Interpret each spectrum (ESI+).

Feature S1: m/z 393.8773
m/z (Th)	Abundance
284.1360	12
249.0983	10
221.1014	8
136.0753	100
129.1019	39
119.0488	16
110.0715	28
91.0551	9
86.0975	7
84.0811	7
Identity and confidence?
Low-mass fragments fit 84.0811 C5H10N+. RT 181 s.

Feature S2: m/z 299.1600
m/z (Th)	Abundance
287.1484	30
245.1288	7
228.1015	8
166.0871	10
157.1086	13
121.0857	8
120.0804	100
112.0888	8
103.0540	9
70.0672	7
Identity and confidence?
Low-mass fragments fit 166.0871 C9H12NO2+, 120.0804 C8H10N+, 103.0540 C8H7+. RT 188 s.

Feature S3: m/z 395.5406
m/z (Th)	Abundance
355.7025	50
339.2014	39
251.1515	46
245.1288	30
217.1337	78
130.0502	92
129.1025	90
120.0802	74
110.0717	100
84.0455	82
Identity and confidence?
Low-mass fragments fit 130.0502 C5H8NO3+, 129.1025 C6H13N2O+, 120.0802 C8H10N+. RT 191 s.

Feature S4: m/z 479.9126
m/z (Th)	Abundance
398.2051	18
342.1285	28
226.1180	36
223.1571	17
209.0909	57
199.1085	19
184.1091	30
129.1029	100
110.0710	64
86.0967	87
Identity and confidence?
Low-mass fragments fit 129.1029 C6H13N2O+, 110.0710 C5H8N3+, 86.0967 C5H12N+. RT 196 s.

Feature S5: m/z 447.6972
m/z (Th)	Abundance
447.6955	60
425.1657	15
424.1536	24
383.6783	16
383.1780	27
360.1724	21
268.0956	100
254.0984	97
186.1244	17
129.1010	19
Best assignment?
Unknown. RT 213 s.

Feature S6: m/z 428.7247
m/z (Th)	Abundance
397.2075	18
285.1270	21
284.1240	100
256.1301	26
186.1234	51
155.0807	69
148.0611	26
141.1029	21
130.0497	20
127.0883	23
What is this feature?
Low-mass fragments fit 141.1029 C7H13N2O+, 130.0497 C5H8NO3+. RT 214 s.

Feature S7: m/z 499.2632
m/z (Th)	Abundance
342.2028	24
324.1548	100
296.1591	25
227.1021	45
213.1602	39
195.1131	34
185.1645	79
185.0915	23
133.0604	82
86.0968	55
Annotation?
Low-mass fragments fit 86.0968 C5H12N+. RT 215 s.

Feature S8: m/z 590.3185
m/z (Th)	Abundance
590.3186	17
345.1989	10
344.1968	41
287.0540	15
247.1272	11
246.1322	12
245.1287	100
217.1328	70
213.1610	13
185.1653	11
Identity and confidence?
Best ion formula, uncertain: C29H44N5O8+. Class: Polypeptides. RT 237 s.
Possible structures for C29H43N5O8 [M+H]+ (probability): CC(C)CC(NC(=O)C(Cc1ccccc1)NC(=O)C1CCCN1C(=O)C(N)C(C)C)C(=O)NC(CC(=O)O)C(=O)O, p=0.06; CCC(C)C(NC(=O)C(CC(=O)O)NC(=O)C(NC(=O)C1CCCN1C(=O)C(N)Cc1ccccc1)C(C)C)C(=O)O (in silico), p=0.05; CC(C)CC(N)C(=O)N1CCCC1C(=O)NC(Cc1ccccc1)C(=O)NC(C(=O)NC(CC(=O)O)C(=O)O)C(C)C (in silico), p=0.04; CC(C)CC(NC(=O)C(CC(=O)O)NC(=O)C(Cc1ccccc1)NC(=O)C1CCCN1C(=O)C(N)C(C)C)C(=O)O (in silico), p=0.04; something else, p=0.81
Peak formulas, by exact mass: m/z 590.3186 C29H44N5O8+ (precursor); m/z 344.1968 C19H26N3O3+; m/z 245.1287 C14H17N2O2+; m/z 217.1328 C13H17N2O+; m/z 185.1653 C10H21N2O+

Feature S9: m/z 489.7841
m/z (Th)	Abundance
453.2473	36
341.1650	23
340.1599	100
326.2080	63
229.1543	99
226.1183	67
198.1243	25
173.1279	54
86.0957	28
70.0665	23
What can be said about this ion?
Low-mass fragments fit 86.0957 C5H12N+. RT 253 s.

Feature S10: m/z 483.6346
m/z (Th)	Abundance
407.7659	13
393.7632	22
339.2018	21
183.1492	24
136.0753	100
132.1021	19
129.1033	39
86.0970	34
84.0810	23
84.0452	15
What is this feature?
Low-mass fragments fit 132.1021 C6H14NO2+, 86.0970 C5H12N+, 84.0810 C5H10N+. RT 260 s.

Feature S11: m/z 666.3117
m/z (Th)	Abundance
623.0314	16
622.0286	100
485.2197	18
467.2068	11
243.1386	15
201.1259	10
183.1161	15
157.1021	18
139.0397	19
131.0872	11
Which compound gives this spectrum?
The ion is C33H48NO13+. Some main peaks are unassigned, so the spectrum may be mixed. RT 284 s.

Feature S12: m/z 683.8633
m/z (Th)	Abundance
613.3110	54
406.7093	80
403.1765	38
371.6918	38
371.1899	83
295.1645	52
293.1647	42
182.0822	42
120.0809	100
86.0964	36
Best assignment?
Low-mass fragments fit 120.0809 C8H10N+, 86.0964 C5H12N+. RT 286 s.

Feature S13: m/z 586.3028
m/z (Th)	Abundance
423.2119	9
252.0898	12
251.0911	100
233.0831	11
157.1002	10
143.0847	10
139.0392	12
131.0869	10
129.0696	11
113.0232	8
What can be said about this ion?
Low-mass fragments fit 139.0392 C7H7O3+, 129.0696 C10H9+, 113.0232 C5H5O3+. RT 299 s.

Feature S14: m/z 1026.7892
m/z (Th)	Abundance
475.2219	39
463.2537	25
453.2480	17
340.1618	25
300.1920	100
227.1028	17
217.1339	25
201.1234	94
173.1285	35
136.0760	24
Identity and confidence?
Low-mass fragments fit 173.1285 C8H17N2O2+, 136.0760 C8H10NO+. RT 316 s.

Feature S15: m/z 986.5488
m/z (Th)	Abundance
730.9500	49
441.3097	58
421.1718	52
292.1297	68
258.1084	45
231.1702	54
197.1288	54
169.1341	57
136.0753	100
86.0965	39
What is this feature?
Low-mass fragments fit 169.1341 C9H17N2O+, 86.0965 C5H12N+. RT 325 s.

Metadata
Source given for the study: food metagenome
Mass spectrometer: maXis
Extract: ethanol
Material: food and beverage
Method: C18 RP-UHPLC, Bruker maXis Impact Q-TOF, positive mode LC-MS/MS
Title: Global Foodomics dataset 3500
Keywords: food
